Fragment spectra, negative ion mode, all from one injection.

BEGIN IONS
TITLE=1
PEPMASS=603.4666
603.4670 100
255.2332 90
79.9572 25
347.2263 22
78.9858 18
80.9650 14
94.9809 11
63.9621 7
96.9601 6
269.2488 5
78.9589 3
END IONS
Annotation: Formula candidates: C34H67O6S- 0.15.

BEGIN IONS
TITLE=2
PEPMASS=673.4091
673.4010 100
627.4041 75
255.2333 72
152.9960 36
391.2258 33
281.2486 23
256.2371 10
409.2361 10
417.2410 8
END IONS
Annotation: Formula candidates: C35H62O10P- 0.74. Under C35H62O10P-: assigned ions: 627.4041 C34H60O8P-, 417.2410 C21H38O6P-, 409.2361 C19H38O7P-, 391.2258 C19H36O6P-, 281.2486 C18H33O2-, 255.2333 C16H31O2-, 152.9960 C3H6O5P-. Neutral losses: CH2O2 to 627.4041.

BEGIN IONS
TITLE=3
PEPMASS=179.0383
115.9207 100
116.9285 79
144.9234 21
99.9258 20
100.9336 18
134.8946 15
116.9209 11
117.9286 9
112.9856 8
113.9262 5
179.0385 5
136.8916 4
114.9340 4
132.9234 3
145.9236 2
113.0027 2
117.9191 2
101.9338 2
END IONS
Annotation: Likely inorganic or metal-containing ion. Confidence 0.80.

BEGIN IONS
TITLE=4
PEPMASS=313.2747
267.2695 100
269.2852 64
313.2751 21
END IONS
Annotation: Composition C19H37O3-; not identified further. Confidence 1.00.
Peaks:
267.2695 C18H35O- (loss of CH2O2)
269.2852 C18H37O- (loss of CO2)
313.2751 C19H37O3- (precursor)

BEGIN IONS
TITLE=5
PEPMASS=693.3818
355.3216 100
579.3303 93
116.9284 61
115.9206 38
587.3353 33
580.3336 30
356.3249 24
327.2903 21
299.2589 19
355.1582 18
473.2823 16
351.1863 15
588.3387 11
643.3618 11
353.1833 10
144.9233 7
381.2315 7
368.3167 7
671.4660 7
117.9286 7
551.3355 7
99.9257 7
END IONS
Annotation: Probably PS 27:2;O2, C33H60NO12P, as [M-H]-. What was isolated is the M+1 isotope of that ion. Confidence 0.71.

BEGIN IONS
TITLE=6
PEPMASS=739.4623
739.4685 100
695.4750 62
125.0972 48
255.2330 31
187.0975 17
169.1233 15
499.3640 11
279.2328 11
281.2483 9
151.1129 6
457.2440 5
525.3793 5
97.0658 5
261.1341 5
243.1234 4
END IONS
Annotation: Best ion formula, uncertain: C40H67O12-.
Peaks:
97.0658 C6H9O-
125.0972 C8H13O-
151.1129 C10H15O-
169.1233 C10H17O2-
187.0975 C9H15O4-
243.1234 C12H19O5-
255.2330 C16H31O2-
261.1341 C12H21O6-
279.2328 C18H31O2-
281.2483 C18H33O2-
457.2440 C23H37O9-
499.3640 C28H51O7-
525.3793 C30H53O7-
695.4750 C39H67O10- (loss of CO2)
739.4685 C40H67O12- (precursor)

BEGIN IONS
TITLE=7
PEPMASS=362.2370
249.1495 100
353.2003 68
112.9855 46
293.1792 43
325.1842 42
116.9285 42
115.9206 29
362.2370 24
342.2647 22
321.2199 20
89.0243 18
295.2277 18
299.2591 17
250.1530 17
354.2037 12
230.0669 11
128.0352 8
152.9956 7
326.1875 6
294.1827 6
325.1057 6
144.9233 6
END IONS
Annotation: Small ions: 128.0352 C5H6NO3-, 89.0243 C3H5O3-. Commonly read as 89.0243 (lactate), though other structures fit.

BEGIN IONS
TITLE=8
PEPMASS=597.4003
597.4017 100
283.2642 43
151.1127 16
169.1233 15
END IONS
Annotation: Best ion formula, uncertain: C33H57O9-. Confidence 0.58.
Peaks:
151.1127 C10H15O-
169.1233 C10H17O2-
283.2642 C18H35O2-
597.4017 C33H57O9- (precursor)

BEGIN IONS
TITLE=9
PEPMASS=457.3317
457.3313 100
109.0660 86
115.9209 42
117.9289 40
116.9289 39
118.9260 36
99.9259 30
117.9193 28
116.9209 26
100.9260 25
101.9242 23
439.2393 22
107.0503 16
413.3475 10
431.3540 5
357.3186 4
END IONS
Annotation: Best ion formula, uncertain: C29H45O4-.

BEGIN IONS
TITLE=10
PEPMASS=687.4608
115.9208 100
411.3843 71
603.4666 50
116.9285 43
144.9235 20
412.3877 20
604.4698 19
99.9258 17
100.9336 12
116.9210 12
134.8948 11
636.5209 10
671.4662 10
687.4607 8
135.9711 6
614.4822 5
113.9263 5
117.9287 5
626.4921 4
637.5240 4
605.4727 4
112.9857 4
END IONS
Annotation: Composition C37H68O9P-; not identified further. This scan alone may not settle the call. Some main peaks are unassigned, so the spectrum may be mixed.

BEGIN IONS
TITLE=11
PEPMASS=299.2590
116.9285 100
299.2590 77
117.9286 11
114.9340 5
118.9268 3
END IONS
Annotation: Composition C18H35O3-; not identified further. Some main peaks are unassigned, so the spectrum may be mixed.

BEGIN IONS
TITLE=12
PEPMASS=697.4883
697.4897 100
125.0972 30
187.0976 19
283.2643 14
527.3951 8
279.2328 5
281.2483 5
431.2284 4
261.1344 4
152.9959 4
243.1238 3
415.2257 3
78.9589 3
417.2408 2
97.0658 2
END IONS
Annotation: Best ion formula, uncertain: C39H69O10-.
Peaks:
97.0658 C6H9O-
125.0972 C8H13O-
187.0976 C9H15O4-
243.1238 C12H19O5-
261.1344 C12H21O6-
279.2328 C18H31O2-
281.2483 C18H33O2-
283.2643 C18H35O2-
431.2284 C21H35O9-
527.3951 C30H55O7- (loss of C9H14O3)
697.4897 C39H69O10- (precursor)

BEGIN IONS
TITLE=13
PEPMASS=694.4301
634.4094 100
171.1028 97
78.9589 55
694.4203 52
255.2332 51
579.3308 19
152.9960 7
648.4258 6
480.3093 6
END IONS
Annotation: Formula candidates: C34H65NO11P- 0.84. Under C34H65NO11P-: assigned ions: 648.4258 C33H63NO9P-, 634.4094 C32H61NO9P-, 579.3308 C28H52O10P-, 480.3093 C23H47NO7P-, 255.2332 C16H31O2-, 171.1028 C9H15O3-, 152.9960 C3H6O5P-, 78.9589 O3P-. Neutral losses: C2H4O2 to 634.4094.

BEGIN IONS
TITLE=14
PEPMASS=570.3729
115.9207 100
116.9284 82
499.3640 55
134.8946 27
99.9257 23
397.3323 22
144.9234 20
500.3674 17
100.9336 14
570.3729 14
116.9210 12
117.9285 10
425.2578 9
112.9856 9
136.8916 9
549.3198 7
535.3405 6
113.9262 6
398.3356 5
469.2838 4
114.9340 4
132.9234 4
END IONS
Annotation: Best ion formula, uncertain: C31H53O9-. What was isolated is the M+1 isotope of that ion.

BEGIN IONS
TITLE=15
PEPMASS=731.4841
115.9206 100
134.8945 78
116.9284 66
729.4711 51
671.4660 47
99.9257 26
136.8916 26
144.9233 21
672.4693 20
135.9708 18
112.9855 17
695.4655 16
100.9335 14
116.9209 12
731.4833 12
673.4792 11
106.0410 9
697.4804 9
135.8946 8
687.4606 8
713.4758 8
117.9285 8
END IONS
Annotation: Best ion formula, uncertain: C39H72O10P-. This scan alone may not settle the call. Some main peaks are unassigned, so the spectrum may be mixed.
